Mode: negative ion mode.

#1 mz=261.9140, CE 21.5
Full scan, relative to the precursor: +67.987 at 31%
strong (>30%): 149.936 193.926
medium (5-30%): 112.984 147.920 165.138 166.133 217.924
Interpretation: Reads as inorganic or metal-containing ion. Elutes at 21.5 min.

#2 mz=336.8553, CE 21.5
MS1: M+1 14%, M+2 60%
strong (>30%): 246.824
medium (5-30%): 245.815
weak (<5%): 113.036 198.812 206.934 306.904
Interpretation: Reads as inorganic or metal-containing ion. Elutes at 21.5 min.

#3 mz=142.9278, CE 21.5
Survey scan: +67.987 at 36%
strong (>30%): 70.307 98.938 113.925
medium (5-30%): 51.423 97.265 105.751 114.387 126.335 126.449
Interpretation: Reads as inorganic or metal-containing ion. This scan alone may not settle the call. Elutes at 21.6 min.

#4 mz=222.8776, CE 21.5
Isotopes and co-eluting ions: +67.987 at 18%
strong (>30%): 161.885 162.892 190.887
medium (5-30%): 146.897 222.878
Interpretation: Reads as inorganic or metal-containing ion. Elutes at 21.6 min.

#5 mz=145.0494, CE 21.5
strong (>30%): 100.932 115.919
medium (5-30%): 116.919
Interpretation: Reads as inorganic or metal-containing ion. The spectrum may be mixed. Elutes at 21.6 min.

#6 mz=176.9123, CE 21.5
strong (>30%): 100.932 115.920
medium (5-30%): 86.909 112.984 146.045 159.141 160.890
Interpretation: Reads as inorganic or metal-containing ion. Elutes at 21.6 min.

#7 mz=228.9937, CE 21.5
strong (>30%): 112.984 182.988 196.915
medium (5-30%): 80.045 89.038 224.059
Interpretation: Composition C4H3F6O4-; not identified further. Another ion of the same compound would help confirm this. The spectrum may be mixed. Elutes at 21.6 min.

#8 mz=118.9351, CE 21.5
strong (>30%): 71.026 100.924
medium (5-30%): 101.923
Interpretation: Reads as inorganic or metal-containing ion. The spectrum may be mixed. Elutes at 21.6 min.

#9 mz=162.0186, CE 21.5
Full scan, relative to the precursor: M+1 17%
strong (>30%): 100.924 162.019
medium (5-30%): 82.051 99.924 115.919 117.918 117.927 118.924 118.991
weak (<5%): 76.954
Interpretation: Reads as inorganic or metal-containing ion. Elutes at 21.6 min.

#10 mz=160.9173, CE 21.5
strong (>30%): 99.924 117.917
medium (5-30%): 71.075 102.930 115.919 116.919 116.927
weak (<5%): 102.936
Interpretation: Reads as inorganic or metal-containing ion. The spectrum may be mixed. Elutes at 21.6 min.

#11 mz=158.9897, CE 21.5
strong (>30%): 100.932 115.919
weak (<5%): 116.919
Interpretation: Reads as inorganic or metal-containing ion. The spectrum may be mixed. Elutes at 21.6 min.

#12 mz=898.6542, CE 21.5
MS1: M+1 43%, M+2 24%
strong (>30%): 279.233 [C18H31O2-] 898.655 [precursor]
medium (5-30%): 99.853 367.358 [C24H47O2-] 852.597
weak (<5%): 80.032 165.791
Interpretation: Likely formula C50H94NO10P ([M-H]-, ion C50H93NO10P-). Class: Glycerophospholipids. Elutes at 21.6 min.

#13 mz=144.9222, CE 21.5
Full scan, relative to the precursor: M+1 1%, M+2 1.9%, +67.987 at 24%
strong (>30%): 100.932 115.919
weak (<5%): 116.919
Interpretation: Reads as inorganic or metal-containing ion. Elutes at 21.6 min.

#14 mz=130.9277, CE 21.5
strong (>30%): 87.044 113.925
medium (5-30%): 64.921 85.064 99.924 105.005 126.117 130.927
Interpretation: Reads as inorganic or metal-containing ion. The spectrum may be mixed. Elutes at 21.6 min.

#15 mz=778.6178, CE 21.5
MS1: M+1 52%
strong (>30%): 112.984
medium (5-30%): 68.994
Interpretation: Tentative composition C44H85NNaO8-. Another ion of the same compound would help confirm this. Elutes at 21.7 min.

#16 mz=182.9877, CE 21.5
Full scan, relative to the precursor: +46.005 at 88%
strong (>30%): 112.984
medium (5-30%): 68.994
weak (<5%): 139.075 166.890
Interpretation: Reads as inorganic or metal-containing ion. Elutes at 21.7 min.

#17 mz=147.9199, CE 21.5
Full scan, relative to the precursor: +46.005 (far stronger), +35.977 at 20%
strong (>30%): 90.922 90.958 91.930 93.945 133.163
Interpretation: Reads as inorganic or metal-containing ion. Elutes at 21.7 min.

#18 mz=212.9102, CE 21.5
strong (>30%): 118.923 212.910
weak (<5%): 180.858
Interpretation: Reads as inorganic or metal-containing ion. Elutes at 21.7 min.

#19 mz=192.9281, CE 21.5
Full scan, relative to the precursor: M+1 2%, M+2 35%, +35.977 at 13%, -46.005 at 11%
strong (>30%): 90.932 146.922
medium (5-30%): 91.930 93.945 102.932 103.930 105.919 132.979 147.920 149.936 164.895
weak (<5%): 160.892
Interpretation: Reads as inorganic or metal-containing ion. Elutes at 21.7 min.

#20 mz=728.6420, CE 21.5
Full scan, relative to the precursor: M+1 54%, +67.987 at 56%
strong (>30%): 682.635 [C42H84NO5-]
weak (<5%): 61.987
Interpretation: Tentative composition C43H86NO7-. Elutes at 21.7 min.

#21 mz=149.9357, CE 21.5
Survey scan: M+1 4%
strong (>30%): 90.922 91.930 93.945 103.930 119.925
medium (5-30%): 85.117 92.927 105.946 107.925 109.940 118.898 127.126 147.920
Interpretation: Reads as inorganic or metal-containing ion. Elutes at 21.7 min.

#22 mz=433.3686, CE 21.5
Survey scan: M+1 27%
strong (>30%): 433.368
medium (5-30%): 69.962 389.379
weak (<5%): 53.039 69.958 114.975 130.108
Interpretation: Composition C28H49O3-; not identified further. Elutes at 21.7 min.

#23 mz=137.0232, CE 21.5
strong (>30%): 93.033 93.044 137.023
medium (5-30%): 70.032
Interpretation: Reads as inorganic or metal-containing ion. This scan alone may not settle the call. The spectrum may be mixed. Elutes at 21.7 min.

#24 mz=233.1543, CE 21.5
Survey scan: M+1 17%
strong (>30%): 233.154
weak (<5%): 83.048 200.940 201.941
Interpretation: Reads as inorganic or metal-containing ion. This scan alone may not settle the call. Elutes at 21.7 min.

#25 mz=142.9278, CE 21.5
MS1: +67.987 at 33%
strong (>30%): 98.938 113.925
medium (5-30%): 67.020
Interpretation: Reads as inorganic or metal-containing ion. This scan alone may not settle the call. Elutes at 21.7 min.

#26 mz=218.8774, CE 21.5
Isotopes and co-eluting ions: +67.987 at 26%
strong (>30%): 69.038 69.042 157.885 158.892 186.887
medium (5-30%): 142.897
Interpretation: Reads as inorganic or metal-containing ion. This scan alone may not settle the call. Elutes at 21.8 min.

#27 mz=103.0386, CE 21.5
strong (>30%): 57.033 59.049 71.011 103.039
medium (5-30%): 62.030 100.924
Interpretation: Mass differences fit CO2 to 59.049, CH2O2 to 57.033. No confident formula. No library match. Elutes at 21.8 min.

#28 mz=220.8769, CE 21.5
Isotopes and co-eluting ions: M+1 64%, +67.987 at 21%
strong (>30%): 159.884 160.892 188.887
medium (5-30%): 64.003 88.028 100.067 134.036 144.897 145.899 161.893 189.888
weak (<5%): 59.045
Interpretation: Reads as inorganic or metal-containing ion. Elutes at 21.8 min.

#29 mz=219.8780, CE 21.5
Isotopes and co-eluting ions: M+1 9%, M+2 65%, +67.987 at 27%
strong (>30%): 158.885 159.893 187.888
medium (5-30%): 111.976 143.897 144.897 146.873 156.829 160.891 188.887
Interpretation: Reads as inorganic or metal-containing ion. Elutes at 21.8 min.

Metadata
Source: Solanum lycopersicum
Acquired on: Thermo Q Exactive Plus Orbitrap
Study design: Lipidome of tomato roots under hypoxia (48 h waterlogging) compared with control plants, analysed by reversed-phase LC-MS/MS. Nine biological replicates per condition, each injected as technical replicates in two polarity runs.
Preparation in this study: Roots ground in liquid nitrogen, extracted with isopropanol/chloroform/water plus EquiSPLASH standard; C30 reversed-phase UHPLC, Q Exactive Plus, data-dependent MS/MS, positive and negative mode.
Run details: treatment: hypoxia (48 h waterlogging); extract: isopropanol/chloroform/methanol lipid extraction; material: roots; strain: Moneymaker; method: C30 reversed phase, negative mode
Study: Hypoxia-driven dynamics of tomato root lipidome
